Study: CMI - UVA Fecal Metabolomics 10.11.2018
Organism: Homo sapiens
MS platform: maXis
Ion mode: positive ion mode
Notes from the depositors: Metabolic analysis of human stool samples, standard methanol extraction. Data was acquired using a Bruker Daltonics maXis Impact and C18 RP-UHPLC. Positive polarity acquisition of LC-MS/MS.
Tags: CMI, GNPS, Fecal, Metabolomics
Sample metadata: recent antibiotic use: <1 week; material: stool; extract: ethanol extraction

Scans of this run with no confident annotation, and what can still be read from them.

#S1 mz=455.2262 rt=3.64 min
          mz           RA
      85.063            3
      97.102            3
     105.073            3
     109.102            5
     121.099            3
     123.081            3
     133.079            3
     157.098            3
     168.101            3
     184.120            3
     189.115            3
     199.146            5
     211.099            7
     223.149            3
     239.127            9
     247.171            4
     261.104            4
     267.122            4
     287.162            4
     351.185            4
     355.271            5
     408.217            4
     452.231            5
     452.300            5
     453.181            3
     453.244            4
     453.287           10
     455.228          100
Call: Ion formula probably C21H36NaO9+. This scan alone may not settle the call.

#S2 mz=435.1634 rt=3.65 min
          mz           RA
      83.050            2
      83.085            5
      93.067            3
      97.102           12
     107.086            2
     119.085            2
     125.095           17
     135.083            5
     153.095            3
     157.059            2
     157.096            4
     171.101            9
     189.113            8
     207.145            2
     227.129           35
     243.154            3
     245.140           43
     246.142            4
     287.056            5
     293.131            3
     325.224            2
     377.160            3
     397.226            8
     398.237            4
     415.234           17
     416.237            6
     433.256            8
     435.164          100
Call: Ion formula probably C20H28NaO9+. This ion alone may not settle the call.

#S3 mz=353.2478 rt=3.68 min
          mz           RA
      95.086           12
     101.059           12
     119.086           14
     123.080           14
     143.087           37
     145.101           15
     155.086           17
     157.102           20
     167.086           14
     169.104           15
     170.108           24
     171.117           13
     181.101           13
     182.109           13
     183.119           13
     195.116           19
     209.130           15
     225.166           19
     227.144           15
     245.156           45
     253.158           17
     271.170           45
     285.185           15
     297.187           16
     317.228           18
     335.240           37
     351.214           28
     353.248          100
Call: The ion is C24H33O2+. This scan alone may not settle the call.

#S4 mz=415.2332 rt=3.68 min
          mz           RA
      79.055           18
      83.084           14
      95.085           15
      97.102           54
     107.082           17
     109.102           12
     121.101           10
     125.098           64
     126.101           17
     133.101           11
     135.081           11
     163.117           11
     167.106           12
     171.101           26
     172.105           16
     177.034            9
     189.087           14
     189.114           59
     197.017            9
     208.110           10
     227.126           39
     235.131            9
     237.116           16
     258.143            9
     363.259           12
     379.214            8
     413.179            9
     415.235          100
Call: The ion is C21H35O8+. This scan alone may not settle the call.

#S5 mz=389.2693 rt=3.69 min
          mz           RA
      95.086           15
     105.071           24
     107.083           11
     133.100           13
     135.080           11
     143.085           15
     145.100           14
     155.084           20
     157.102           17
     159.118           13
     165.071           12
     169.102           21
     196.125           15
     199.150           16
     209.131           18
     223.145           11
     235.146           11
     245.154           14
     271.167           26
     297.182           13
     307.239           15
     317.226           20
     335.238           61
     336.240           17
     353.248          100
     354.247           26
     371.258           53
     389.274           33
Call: Tentatively 7-Ketodeoxycholic acid, CC(CCC(=O)O)C1CCC2C3C(=O)CC4CC(O)CCC4(C)C3CC(O)C12C (C24H38O5, [M+H-H2O]+). Likely class: Steroids and steroid derivatives. Confidence 0.64.
Peaks: 95.086 C7H11+; 105.071 C8H9+; 135.080 C9H11O+; 157.102 C12H13+; 159.118 C12H15+; 165.071 C13H9+; 169.102 C13H13+; 196.125 C15H16+•; 245.154 C16H21O2+; 317.226 C24H29+ (H8O4 lost); 335.238 C24H31O+ (3 H2O lost); 353.248 C24H33O2+ (2 H2O lost); 371.258 C24H35O3+ (H2O lost)
Structure candidates, most likely first: 7-Ketodeoxycholic acid, CC(CCC(=O)O)C1CCC2C3C(=O)CC4CC(O)CCC4(C)C3CC(O)C12C as [M+H-H2O]+: 0.64; 3,12-Diketocholanic acid, CC(CCC(=O)O)C1CCC2C3CCC4CC(=O)CCC4(C)C3CC(=O)C12C as [M+H]+: 0.08; other: 0.28

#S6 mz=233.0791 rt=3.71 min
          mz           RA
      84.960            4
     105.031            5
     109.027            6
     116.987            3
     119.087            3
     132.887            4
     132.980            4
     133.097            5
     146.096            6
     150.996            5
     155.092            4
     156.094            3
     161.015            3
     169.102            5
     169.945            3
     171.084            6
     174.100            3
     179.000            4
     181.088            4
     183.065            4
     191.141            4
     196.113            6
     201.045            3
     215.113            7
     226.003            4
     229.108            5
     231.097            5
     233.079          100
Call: Ion formula probably C11H14NaO4+. This scan alone may not settle the call.

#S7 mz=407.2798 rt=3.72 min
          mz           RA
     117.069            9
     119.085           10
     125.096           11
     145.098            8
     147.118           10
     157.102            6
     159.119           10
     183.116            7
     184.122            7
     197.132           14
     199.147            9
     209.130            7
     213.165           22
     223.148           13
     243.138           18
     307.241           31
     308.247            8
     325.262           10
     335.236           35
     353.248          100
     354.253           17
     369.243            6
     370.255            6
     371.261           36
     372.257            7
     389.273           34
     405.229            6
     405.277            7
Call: Likely formula C24H38O5 ([M+H]+, ion C24H39O5+). This scan alone may not settle the call. Confidence 0.83.
Peaks: 119.085 C9H11+; 125.096 C8H13O+; 157.102 C12H13+; 183.116 C14H15+; 199.147 C15H19+; 213.165 C16H21+; 223.148 C17H19+; 307.241 C23H31+; 353.248 C24H33O2+ (3 H2O lost)
Structure candidates for C24H38O5 [M+H]+, most likely first: 3-alpha-7-beta-12-keto, CC(CCC(=O)O)C1CCC2C3C(O)CC4CC(O)CCC4(C)C3CC(=O)C12C: 0.19; 3alpha,12beta-Dihydroxy-11-oxo-5beta-cholan-24-oic Acid, CC(CCC(=O)O)C1CCC2C3CCC4CC(O)CCC4(C)C3C(=O)C(O)C12C: 0.07; 7-Ketodeoxycholic acid, CC(CCC(=O)O)C1CCC2C3C(=O)CC4CC(O)CCC4(C)C3CC(O)C12C: 0.03; other: 0.71

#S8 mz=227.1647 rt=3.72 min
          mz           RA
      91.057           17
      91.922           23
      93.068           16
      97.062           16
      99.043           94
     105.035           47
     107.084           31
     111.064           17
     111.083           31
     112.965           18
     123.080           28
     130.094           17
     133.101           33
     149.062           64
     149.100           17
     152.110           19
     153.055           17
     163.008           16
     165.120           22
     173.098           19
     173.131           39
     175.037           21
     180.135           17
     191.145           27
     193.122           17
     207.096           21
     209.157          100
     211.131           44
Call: The ion is C13H23O3+. Much of the strong signal is not assigned to this ion.

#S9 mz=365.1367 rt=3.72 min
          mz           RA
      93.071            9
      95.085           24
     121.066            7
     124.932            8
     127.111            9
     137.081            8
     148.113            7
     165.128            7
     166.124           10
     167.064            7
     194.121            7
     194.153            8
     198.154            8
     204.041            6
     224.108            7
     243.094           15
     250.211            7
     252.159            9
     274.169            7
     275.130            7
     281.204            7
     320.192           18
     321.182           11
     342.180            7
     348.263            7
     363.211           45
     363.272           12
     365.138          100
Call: Ion formula probably C20H22NaO5+. This scan alone may not settle the call.

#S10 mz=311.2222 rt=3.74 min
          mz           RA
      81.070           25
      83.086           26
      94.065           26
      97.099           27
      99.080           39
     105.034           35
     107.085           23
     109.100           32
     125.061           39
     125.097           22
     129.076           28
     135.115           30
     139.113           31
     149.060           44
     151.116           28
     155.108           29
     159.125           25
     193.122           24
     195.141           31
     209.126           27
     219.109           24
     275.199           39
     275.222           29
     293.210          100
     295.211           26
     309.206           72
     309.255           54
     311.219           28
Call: The ion is C18H31O4+.

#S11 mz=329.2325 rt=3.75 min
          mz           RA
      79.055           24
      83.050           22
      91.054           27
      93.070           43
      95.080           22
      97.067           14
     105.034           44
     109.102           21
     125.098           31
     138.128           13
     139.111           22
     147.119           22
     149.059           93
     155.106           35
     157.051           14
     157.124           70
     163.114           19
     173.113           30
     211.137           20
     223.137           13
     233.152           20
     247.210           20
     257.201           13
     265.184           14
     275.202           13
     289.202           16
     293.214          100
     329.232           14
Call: Ion formula probably C18H33O5+.

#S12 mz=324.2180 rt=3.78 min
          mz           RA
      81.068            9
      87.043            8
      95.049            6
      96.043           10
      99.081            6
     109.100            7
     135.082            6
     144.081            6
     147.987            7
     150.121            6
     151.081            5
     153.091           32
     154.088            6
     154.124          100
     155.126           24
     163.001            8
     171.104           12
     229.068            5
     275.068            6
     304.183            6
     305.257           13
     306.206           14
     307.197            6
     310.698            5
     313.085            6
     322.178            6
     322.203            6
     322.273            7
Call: Ion formula probably C18H30NO4+. Confidence 0.83.
Peaks: 95.049 C6H7O+; 99.081 C6H11O+; 144.081 C10H10N+; 153.091 C9H13O2+; 154.124 C9H16NO+; 171.104 C12H13N+•; 306.206 C18H28NO3+ (H2O lost)

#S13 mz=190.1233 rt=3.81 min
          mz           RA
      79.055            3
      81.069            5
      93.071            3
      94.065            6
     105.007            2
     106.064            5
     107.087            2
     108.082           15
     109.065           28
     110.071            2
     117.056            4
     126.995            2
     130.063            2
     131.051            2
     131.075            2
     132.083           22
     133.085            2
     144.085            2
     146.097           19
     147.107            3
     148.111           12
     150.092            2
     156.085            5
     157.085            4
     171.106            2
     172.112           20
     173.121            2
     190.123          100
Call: Likely formula C12H15NO ([M+H]+, ion C12H16NO+). Confidence 0.83.
Peaks: 79.055 C6H7+; 81.069 C6H9+; 94.065 C6H8N+ (C6H8O lost); 106.064 C7H8N+ (C5H8O lost); 108.082 C7H10N+ (C5H6O lost); 109.065 C7H9O+ (C5H7N lost); 146.097 C10H12N+ (C2H4O lost); 150.092 C9H12NO+ (C3H4 lost); 172.112 C12H14N+ (H2O lost); 190.123 C12H16NO+ (precursor)

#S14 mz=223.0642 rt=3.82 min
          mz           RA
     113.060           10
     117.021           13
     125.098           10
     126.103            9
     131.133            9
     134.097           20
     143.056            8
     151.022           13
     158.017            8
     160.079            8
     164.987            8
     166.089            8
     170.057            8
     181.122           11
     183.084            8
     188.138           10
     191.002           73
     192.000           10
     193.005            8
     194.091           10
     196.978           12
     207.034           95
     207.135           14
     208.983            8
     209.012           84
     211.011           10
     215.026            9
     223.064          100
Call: Ion formula probably C9H19S3+. This scan alone may not settle the call. Much of the strong signal is not assigned to this ion.

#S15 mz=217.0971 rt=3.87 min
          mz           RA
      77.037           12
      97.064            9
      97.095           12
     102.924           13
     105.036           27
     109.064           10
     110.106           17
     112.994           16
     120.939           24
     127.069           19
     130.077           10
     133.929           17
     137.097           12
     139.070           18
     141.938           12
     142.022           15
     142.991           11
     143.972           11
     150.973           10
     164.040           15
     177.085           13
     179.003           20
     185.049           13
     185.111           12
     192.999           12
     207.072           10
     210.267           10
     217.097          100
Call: Ion formula probably C12H13N2O2+. This scan alone may not settle the call. Much of the strong signal is not assigned to this ion.

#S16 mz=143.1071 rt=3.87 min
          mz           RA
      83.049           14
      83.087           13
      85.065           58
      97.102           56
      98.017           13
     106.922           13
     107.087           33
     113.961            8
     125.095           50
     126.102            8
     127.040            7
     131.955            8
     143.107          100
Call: The ion is C8H15O2+. This scan alone may not settle the call.

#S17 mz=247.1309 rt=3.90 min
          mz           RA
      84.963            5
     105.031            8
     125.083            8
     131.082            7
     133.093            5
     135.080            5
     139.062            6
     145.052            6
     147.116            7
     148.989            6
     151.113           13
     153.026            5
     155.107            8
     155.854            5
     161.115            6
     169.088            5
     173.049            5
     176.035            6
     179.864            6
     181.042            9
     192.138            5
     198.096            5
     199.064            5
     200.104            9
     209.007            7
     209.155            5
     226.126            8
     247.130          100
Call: Ion formula probably C13H20NaO3+.

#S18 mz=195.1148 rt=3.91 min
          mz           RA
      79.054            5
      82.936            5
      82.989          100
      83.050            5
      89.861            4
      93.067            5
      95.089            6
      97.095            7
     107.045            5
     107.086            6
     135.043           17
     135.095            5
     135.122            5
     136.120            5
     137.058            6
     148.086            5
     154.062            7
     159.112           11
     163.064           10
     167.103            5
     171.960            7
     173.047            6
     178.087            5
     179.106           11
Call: Ion formula probably C8H20O3P+. Confidence 0.59.
Peaks: 79.054 C6H7+; 82.989 H4O3P+; 107.086 C8H11+ (H9O3P lost)

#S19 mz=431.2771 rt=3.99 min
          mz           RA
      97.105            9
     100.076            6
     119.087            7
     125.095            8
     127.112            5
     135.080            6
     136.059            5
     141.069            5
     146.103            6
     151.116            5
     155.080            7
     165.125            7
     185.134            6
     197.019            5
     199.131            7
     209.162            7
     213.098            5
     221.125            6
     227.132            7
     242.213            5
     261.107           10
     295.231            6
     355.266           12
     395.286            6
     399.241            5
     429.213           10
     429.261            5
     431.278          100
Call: Ion formula probably C24H40NaO5+. This scan alone may not settle the call.
